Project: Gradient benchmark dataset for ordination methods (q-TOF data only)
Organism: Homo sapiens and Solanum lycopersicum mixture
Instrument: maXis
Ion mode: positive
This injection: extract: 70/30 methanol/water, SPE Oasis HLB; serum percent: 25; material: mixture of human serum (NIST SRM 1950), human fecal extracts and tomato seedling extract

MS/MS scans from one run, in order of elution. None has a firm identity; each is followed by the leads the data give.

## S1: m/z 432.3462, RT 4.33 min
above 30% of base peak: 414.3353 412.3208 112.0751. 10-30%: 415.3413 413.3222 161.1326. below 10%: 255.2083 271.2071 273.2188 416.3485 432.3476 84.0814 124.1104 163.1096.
[M+H]+ of C27H45NO3; a weak lead is CC1CNC2C(C)C3C(CC4C5CCC6CC(O)CCC6(C)C5CCC43C)OC2(O)C1 or something close to it. Likely class: Steroids and steroid derivatives. This scan alone may not settle the call. Confidence 0.50.
Ranked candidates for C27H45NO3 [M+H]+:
- CC1CNC2C(C)C3C(CC4C5CCC6CC(O)CCC6(C)C5CCC43C)OC2(O)C1 (32%)
- CC1CNC2(CC1O)OC1CC3C4CCC5CC(O)CCC5(C)C4CCC3(C)C1C2C (5%)
- Peimine, CC1CCC2N(C1)CC1C3CC4C(CC(O)C5CC(O)CCC54C)C3CCC1C2(C)O (3%)
- none of these (60%)
Fragment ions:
- 84.0814 C5H10N+
- 112.0751 C6H10NO+
- 161.1326 C12H17+
- 414.3353 C27H44NO2+
- 432.3476 C27H46NO3+ precursor

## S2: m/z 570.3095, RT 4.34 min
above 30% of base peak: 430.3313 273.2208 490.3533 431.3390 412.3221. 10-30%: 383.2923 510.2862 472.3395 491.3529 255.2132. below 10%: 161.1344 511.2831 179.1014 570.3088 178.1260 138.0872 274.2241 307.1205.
Ion formula probably C29H48NO8S+. Confidence 0.54.
Fragment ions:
- 178.1260 C8H20NOS+
- 255.2132 C16H31S+
- 273.2208 C19H29O+
- 307.1205 C13H23O6S+
- 383.2923 C26H39O2+
- 430.3313 C27H44NO3+
- 431.3390 C27H45NO3+•
- 472.3395 C29H46NO4+
- 490.3533 C29H48NO5+
- 510.2862 C27H44NO6S+
- 570.3088 C29H48NO8S+ precursor

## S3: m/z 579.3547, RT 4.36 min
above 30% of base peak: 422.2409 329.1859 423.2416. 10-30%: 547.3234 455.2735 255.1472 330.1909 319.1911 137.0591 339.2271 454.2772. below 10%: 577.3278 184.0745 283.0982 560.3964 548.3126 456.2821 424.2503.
Ion formula probably C33H47N4O5+. Confidence 0.82.
Fragment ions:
- 137.0591 C8H9O2+
- 184.0745 C12H10NO+
- 255.1472 C13H21NO4+•
- 283.0982 C18H11N4+
- 329.1859 C19H25N2O3+
- 339.2271 C18H31N2O4+
- 422.2409 C25H32N3O3+
- 548.3126 C32H42N3O5+

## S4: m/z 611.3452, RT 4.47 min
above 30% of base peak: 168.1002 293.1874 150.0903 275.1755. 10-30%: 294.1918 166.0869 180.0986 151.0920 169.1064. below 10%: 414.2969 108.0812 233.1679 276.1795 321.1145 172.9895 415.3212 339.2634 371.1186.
Likely formula C33H46N4O7 ([M+H]+, ion C33H47N4O7+). Likely class: Tetrapyrroles and derivatives. Confidence 0.83.
Fragment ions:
- 108.0812 C7H10N+
- 150.0903 C9H12NO+
- 168.1002 C7H12N4O+•
- 275.1755 C16H23N2O2+
- 293.1874 C19H23N3+•
- 339.2634 C19H35N2O3+
- 415.3212 C27H43O3+

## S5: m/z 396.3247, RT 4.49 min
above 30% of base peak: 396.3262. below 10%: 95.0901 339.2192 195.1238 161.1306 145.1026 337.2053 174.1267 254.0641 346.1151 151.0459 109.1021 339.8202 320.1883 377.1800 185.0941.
Composition C27H42NO+; not identified further. This scan alone may not settle the call.

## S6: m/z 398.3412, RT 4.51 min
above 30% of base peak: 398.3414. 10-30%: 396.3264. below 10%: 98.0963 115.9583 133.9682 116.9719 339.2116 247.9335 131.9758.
Composition C27H44NO+; not identified further. This scan alone may not settle the call.

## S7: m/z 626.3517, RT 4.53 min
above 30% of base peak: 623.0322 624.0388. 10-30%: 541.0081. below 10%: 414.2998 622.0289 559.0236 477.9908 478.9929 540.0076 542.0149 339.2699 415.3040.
Composition C32H52NO11+; not identified further. Some main peaks are unassigned, so the spectrum may be mixed.

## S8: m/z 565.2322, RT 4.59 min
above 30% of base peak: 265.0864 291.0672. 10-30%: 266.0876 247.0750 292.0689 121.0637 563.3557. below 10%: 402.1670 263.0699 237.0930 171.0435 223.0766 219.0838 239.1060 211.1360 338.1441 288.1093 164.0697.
[M+H]+ of C34H32N2O6; a weak lead is O=C(C=Cc1ccc2c(c1)C(C(=O)NCCc1ccc(O)cc1)C(c1ccc(O)cc1)O2)NCCc1ccc(O)cc1 or something close to it. Likely class: 2-arylbenzofuran flavonoids. Confidence 0.52.
Ranked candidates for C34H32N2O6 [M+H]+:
- O=C(C=Cc1ccc2c(c1)C(C(=O)NCCc1ccc(O)cc1)C(c1ccc(O)cc1)O2)NCCc1ccc(O)cc1 (48%)
- none of these (52%)
Fragment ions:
- 121.0637 C8H9O+
- 164.0697 C9H10NO2+
- 171.0435 C11H7O2+
- 239.1060 C16H15O2+
- 247.0750 C17H11O2+
- 263.0699 C17H11O3+
- 265.0864 C17H13O3+
- 402.1670 C25H24NO4+

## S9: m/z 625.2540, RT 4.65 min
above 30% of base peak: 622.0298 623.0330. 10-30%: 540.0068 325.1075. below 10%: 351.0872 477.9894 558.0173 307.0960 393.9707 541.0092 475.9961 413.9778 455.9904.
Composition C36H37N2O8+; not identified further. Some main peaks are unassigned, so the spectrum may be mixed.

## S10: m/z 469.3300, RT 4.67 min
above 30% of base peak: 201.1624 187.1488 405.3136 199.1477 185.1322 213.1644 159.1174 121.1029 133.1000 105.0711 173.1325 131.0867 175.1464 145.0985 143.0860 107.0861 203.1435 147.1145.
Composition C30H45O4+; not identified further. Likely class: Prenol lipids. This scan alone may not settle the call. Confidence 0.98.
Ranked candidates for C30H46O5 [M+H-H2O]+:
- Quillaic acid, CC1(C)CCC2(C(=O)O)C(O)CC3(C)C(=CCC4C5(C)CCC(O)C(C)(C=O)C5CCC43C)C2C1 (10%)
- none of these (90%)
Fragment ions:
- 107.0861 C8H11+
- 133.1000 C10H13+
- 143.0860 C11H11+
- 159.1174 C12H15+
- 173.1325 C13H17+
- 185.1322 C14H17+
- 199.1477 C15H19+
- 201.1624 C15H21+
- 203.1435 C14H19O+
- 213.1644 C16H21+
- 405.3136 C29H41O+

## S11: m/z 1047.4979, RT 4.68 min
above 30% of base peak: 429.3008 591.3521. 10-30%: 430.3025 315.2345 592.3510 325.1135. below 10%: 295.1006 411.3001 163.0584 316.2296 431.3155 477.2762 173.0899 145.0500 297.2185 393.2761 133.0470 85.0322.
Likely formula C50H78O23 ([M+H]+, ion C50H79O23+). Likely class: Steroids and steroid derivatives. Confidence 0.91.
Ranked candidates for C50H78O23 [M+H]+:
- CC1CCC2(OC1)OC1CC3C4CCC5CC(OC6OC(CO)C(OC7OC(CO)C(O)C(OC8OCC(O)C(O)C8O)C7OC7OC(CO)C(O)C(O)C7O)C(O)C6O)CCC5(C)C4=CC(=O)C3(C)C1C2C (30%)
- none of these (70%)
Fragment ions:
- 145.0500 C6H9O4+
- 295.1006 C11H19O9+
- 325.1135 C12H21O10+
- 429.3008 C27H41O4+
- 431.3155 C27H43O4+
- 477.2762 C34H37O2+
- 591.3521 C33H51O9+

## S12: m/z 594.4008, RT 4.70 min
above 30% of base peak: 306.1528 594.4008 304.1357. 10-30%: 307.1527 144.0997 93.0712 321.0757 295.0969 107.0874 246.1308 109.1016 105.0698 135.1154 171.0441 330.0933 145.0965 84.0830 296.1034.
Fragments with one fitting formula: 145.0965 C6H13N2O2+, 109.1016 C8H13+, 105.0698 C8H9+. Formula: undetermined. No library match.

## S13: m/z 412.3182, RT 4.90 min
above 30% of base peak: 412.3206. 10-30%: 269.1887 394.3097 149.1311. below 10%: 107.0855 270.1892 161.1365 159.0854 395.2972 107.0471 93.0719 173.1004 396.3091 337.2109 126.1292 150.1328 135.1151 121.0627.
Composition C27H42NO2+; not identified further. This scan alone may not settle the call.

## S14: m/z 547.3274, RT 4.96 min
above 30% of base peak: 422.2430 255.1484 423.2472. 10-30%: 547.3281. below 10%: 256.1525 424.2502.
Likely formula C32H42N4O4 ([M+H]+, ion C32H43N4O4+). Likely class: Tetrapyrroles and derivatives. Confidence 0.80.
Fragment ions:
- 255.1484 C16H19N2O+
- 422.2430 C25H32N3O3+
- 547.3281 C32H43N4O4+ precursor

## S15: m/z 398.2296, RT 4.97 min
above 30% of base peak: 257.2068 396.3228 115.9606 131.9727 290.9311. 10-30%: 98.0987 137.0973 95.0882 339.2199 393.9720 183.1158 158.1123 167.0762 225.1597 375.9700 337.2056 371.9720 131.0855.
Ion formula probably C17H37NO7P+.

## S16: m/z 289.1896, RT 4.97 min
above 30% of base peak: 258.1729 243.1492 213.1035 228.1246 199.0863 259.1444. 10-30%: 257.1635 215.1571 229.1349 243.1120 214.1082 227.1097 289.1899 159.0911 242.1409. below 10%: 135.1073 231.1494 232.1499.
Neutral losses: CH4O to 257.1635, C2H6O to 243.1492. Fragments with one fitting formula: 159.0911 C10H11N2+. Formula: undetermined. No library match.

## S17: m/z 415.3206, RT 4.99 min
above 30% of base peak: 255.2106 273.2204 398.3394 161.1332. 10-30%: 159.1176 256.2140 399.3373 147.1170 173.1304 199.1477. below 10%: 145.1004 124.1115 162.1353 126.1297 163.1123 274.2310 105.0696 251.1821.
Composition C27H43O3+; not identified further. This scan alone may not settle the call. Confidence 0.94.
Fragment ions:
- 105.0696 C8H9+
- 145.1004 C11H13+
- 147.1170 C11H15+
- 163.1123 C11H15O+
- 199.1477 C15H19+
- 255.2106 C19H27+
- 273.2204 C19H29O+

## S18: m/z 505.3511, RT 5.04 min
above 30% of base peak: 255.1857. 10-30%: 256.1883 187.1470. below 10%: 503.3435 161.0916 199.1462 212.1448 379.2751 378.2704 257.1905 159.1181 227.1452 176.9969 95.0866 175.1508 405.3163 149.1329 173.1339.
Composition C30H49O6+; not identified further. This scan alone may not settle the call. Some main peaks are unassigned, so the spectrum may be mixed.

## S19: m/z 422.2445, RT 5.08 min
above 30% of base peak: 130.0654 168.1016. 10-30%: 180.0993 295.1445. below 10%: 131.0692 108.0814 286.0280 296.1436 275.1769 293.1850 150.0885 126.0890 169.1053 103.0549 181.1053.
Likely formula C25H31N3O3 ([M+H]+, ion C25H32N3O3+). Confidence 0.87.
Fragment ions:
- 108.0814 C7H10N+
- 130.0654 C9H8N+
- 168.1016 C9H14NO2+
- 293.1850 C16H25N2O3+
- 295.1445 C18H19N2O2+
- 296.1436 C22H18N+

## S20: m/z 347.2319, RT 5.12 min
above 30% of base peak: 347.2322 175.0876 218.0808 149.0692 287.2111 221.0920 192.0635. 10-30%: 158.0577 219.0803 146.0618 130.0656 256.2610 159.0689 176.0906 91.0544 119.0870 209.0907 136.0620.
Composition C20H31N2O3+; not identified further. This scan alone may not settle the call.

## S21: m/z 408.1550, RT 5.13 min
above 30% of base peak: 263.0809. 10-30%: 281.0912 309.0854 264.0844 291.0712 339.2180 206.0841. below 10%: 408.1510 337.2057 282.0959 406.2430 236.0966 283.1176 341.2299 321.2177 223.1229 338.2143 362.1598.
Likely formula C22H21N3O5 ([M+H]+, ion C22H22N3O5+). This scan alone may not settle the call. Confidence 0.89.
Ranked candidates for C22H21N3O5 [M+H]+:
- CC(C)C(NC(=O)c1cc2c([nH]c3ccccc32)c(-c2ccc(CO)o2)n1)C(=O)O (in silico) (21%)
- none of these (79%)
Fragment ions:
- 206.0841 C14H10N2+•
- 223.1229 C15H15N2+
- 263.0809 C16H11N2O2+
- 281.0912 C16H13N2O3+
- 309.0854 C17H13N2O4+
- 408.1510 C22H22N3O5+ precursor

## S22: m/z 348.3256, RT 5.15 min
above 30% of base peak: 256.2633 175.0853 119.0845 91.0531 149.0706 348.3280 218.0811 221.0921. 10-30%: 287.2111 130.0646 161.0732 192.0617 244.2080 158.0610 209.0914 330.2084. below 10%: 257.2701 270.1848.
Ion formula probably C23H42NO+.

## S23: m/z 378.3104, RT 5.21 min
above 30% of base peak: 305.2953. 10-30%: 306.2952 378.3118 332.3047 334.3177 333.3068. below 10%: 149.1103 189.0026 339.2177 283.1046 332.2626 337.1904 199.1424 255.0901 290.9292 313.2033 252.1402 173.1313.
Neutral losses: CH2O2 to 332.3047. Candidate ion formulas, none certain: C22H40N3O2+, score 0.15. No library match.

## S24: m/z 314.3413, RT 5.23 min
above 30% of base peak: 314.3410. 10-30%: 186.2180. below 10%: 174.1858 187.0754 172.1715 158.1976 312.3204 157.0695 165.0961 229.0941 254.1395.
Composition C20H44NO+; not identified further. This scan alone may not settle the call.

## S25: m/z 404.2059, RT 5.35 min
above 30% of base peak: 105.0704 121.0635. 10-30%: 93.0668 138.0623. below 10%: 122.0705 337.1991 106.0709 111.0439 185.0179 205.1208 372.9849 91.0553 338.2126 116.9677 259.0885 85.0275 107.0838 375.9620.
Composition C22H30NO6+; not identified further. This scan alone may not settle the call.
